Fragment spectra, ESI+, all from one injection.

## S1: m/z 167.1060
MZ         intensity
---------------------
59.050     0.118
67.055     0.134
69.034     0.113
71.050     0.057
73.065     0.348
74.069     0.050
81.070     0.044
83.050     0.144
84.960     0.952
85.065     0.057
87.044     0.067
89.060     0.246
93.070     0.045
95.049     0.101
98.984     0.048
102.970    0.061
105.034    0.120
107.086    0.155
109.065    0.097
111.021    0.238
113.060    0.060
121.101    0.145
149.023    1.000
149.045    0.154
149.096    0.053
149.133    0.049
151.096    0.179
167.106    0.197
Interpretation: Ion C10H15O2+, likely [M+H]+ of C10H14O2; structure open. Some main peaks are unassigned, so the spectrum may be mixed. Retention 3.8 min.

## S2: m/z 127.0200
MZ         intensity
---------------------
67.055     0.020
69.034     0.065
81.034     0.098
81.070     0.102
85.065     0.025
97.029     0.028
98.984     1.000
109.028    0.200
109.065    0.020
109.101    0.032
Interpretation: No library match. Formula: undetermined. Fragments with one fitting formula: 81.034 C5H5O+, 69.034 C4H5O+. Retention 3.8 min.

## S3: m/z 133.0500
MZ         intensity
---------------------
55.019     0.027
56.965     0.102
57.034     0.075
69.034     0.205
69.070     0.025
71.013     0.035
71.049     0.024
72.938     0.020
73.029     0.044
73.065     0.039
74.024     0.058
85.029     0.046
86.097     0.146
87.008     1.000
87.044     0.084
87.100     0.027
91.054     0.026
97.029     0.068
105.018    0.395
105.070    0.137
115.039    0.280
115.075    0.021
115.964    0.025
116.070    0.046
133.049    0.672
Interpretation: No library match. Formula: undetermined. Losses from the precursor: H2O to 115.039, C2H4 to 105.018, C2H6O to 87.008, CH2O2 + H2O to 69.034. Fragments with one fitting formula: 115.039 C5H7O3+, 105.018 C3H5O4+, 87.044 C4H7O2+, 87.008 C3H3O3+, 69.034 C4H5O+, 57.034 C3H5O+. Retention 3.8 min.

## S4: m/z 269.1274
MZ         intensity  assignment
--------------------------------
55.055     0.051      C4H7+
59.050     0.049      C3H7O+
69.070     0.057      C5H9+
83.086     0.067      C6H11+
89.060     0.060
98.984     0.078
113.964    0.084
114.091    0.760      C6H12NO+
115.122    0.049
126.056    0.046      C6H8NO2+
136.061    0.206
141.995    0.086
149.023    0.124
170.082    0.072
177.055    0.091
177.091    0.083      C11H13O2+
178.835    0.053
183.092    0.216      C12H11N2+
195.102    0.285
196.099    0.100      C13H12N2+•
210.093    0.051
211.004    0.197
223.122    0.196      C15H15N2+
229.014    0.190
236.094    0.256      C15H12N2O+•
238.086    0.062      C15H12NO2+
251.117    0.775      C16H15N2O+
269.127    1.000      precursor
Interpretation: Ion C16H17N2O2+, likely [M+H]+ of C16H16N2O2; structure open. Confidence 0.78. Retention 3.8 min.
Possible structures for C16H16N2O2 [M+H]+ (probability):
  Rugulovasine B, CNC1Cc2c[nH]c3cccc(c23)C12C=C(C)C(=O)O2: 13%
  CC1=CC2(O)c3cccc4[nH]cc(c34)CC2N(C)C1=O: 13%
  CN1CC(C(=O)O)=CC2c3cccc4[nH]cc(c34)CC21: 3%
  not listed: 71%

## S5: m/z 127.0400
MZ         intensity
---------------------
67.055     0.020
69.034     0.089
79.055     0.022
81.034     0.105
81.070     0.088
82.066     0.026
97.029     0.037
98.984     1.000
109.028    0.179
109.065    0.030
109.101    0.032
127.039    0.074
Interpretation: Ion formula C6H7O3+; adduct and structure open. Some main peaks are unassigned, so the spectrum may be mixed. Retention 3.8 min.

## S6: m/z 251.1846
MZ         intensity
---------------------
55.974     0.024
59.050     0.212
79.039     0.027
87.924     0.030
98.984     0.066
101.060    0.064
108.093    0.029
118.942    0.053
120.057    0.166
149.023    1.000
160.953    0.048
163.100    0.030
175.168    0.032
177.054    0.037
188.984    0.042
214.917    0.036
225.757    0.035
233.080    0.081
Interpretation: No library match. Formula: undetermined. Fragments with one fitting formula: 59.050 C3H7O+. Retention 3.8 min.

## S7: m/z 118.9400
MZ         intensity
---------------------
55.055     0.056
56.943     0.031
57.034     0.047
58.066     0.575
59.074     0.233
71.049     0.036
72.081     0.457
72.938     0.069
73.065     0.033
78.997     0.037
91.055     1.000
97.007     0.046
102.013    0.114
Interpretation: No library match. Formula: undetermined. Retention 3.8 min.

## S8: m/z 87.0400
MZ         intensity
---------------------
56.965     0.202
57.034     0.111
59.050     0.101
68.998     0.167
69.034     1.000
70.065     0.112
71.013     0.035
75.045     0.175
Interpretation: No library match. Formula: undetermined. Retention 3.9 min.

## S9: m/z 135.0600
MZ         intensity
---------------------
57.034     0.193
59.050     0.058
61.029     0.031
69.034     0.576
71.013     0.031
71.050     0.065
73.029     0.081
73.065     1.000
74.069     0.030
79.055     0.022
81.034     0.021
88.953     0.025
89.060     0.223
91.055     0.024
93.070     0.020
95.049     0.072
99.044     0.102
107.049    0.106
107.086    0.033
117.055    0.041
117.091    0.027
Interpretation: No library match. Formula: undetermined. Fragments with one fitting formula: 73.065 C4H9O+, 71.050 C4H7O+, 59.050 C3H7O+, 57.034 C3H5O+. Retention 3.9 min.

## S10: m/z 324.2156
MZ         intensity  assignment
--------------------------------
57.070     0.079      C4H9+
79.874     0.049
85.029     0.049      C4H5O2+
88.040     0.320      C3H6NO2+
97.029     0.197      C5H5O2+
110.071    0.050
120.996    0.057
138.022    0.255
139.057    0.074
149.023    1.000      C8H5O3+
156.077    0.056
157.068    0.170
165.073    0.068
181.049    0.059      C9H9O4+
183.084    0.187
201.094    0.412
265.257    0.048
Interpretation: Tentatively 3-(3,4-dihydroxyphenyl)-2-(nonylamino)propanoic acid, CCCCCCCCCNC(Cc1ccc(O)c(O)c1)C(=O)O or a related isomer (C18H29NO4, [M+H]+). Confidence 0.58. Retention 3.9 min.
Possible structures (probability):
  3-(3,4-dihydroxyphenyl)-2-(nonylamino)propanoic acid, CCCCCCCCCNC(Cc1ccc(O)c(O)c1)C(=O)O as [M+H]+: 18%
  CCCCCCCC(C)NC(Cc1ccc(O)c(O)c1)C(=O)O as [M+H]+: 10%
  Dipentyl phthalate, CCCCCOC(=O)c1ccccc1C(=O)OCCCCC as [M+NH4]+: 6%
  not listed: 66%

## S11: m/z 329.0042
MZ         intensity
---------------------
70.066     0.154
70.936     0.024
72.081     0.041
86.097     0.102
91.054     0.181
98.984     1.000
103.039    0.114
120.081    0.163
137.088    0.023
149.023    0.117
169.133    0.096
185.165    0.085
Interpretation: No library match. Formula: undetermined. Fragments with one fitting formula: 120.081 C8H10N+, 103.039 C4H7O3+, 91.054 C7H7+, 86.097 C5H12N+, 70.066 C4H8N+. Retention 3.9 min.

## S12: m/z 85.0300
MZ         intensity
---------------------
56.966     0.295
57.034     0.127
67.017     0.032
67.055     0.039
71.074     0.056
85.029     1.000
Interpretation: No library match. Formula: undetermined. Fragments with one fitting formula: 57.034 C3H5O+. Retention 3.9 min.

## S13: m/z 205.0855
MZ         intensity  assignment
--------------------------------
57.071     0.105      C4H9+
60.045     0.056
85.029     0.147      C4H5O2+
87.044     0.153      C4H7O2+
90.948     0.027
107.086    0.022
109.101    0.025
113.964    0.023
116.964    0.059
118.979    0.075
129.055    0.021
138.055    0.027
146.060    0.025
149.023    1.000      C8H5O3+
150.027    0.056
163.940    0.073
186.958    0.020
188.069    0.121
205.086    0.026      precursor
Interpretation: Ion formula C12H13O3+; adduct and structure open. A better scan would help confirm this. Confidence 0.94. Retention 3.9 min.
Possible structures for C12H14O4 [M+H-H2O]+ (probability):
  Diethyl phthalate, CCOC(=O)c1ccccc1C(=O)OCC: 14%
  Monobutyl phthalate, CCCCOC(=O)c1ccccc1C(=O)O: 8%
  not listed: 78%

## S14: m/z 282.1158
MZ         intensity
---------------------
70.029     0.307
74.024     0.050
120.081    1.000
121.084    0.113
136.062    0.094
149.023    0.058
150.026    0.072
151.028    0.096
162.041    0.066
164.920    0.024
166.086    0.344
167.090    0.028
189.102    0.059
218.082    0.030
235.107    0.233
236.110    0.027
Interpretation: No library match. Tentative formulas, best first: C14H20NO3S+ 0.15. Fragments with one fitting formula: 120.081 C8H10N+, 70.029 C3H4NO+. Retention 3.9 min.

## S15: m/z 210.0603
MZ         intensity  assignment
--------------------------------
59.050     0.137      C3H7O+
61.029     0.024
69.070     0.020
81.034     0.044      C5H5O+
85.029     0.075      C4H5O2+
87.044     0.030
89.060     0.031
95.049     0.025
95.085     0.025
96.045     0.151
97.029     0.032
105.034    0.119
109.101    0.027
111.008    0.214      C5H3O3+
121.101    0.021
129.018    1.000      C5H5O4+
137.060    0.025
139.002    0.534
147.028    0.155      C5H7O5+
149.059    0.188
157.013    0.320      C6H5O5+
175.024    0.037
Interpretation: Likely Citric acid, O=C(O)CC(O)(CC(=O)O)C(=O)O (C6H8O7, [M+NH4]+). Likely class: Carboxylic acids and derivatives. Confidence 0.82. Retention 4.0 min.
Possible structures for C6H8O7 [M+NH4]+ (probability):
  Citric acid, O=C(O)CC(O)(CC(=O)O)C(=O)O: 82%
  not listed: 18%

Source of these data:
Organisms in the study include: Bacteria, Fungi
Instrument: Q Exactive Plus
Material: building material coupon swab
Setting: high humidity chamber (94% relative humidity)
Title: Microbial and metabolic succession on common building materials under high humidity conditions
Keywords: metabolomics, built environment
